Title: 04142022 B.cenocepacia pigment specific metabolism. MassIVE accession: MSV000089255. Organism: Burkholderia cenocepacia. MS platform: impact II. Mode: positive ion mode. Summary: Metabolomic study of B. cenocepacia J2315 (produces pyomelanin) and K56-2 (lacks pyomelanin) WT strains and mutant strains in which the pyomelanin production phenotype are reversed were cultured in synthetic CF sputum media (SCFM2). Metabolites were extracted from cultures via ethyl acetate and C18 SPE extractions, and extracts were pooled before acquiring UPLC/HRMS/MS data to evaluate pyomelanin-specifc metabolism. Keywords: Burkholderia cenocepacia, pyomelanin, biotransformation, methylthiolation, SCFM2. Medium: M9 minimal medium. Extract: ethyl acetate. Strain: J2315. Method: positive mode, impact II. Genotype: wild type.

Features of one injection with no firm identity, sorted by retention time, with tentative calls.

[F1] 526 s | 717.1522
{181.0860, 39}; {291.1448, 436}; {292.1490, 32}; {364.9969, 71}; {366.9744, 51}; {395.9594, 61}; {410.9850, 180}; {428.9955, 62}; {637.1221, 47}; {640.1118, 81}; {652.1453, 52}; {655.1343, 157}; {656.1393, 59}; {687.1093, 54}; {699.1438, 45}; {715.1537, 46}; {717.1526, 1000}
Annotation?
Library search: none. Tentative formulas, best first: C29H34ClN2O17+ (score 0.11, explains 95%). Losses from the precursor: H2O to 699.1438.

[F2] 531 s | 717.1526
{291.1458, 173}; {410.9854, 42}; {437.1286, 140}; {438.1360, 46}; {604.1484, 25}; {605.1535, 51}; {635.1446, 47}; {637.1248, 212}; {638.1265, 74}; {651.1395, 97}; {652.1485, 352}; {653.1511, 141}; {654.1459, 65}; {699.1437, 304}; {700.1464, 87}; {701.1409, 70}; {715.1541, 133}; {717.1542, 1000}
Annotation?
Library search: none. Tentative formulas, best first: C29H34ClN2O17+ (score 0.11, explains 89%). Losses from the precursor: H2O to 699.1437.

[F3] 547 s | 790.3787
{105.0692, 1000} [C8H9+]; {106.0727, 78}; {111.0435, 31}; {121.0640, 425} [C8H9O+]; {122.0678, 37}; {129.0539, 104} [C6H9O3+]; {147.0644, 110} [C6H11O4+]; {267.1218, 140} [C14H19O5+]; {387.1789, 722} [C22H27O6+]; {388.1826, 152}; {404.2056, 289} [C22H30NO6+]; {405.2091, 65}; {409.1617, 301} [C24H25O6+]
Identity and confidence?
Ion C44H56NO12+, likely [2M+NH4]+ of C22H26O6; structure open. This ion alone may not settle the call.
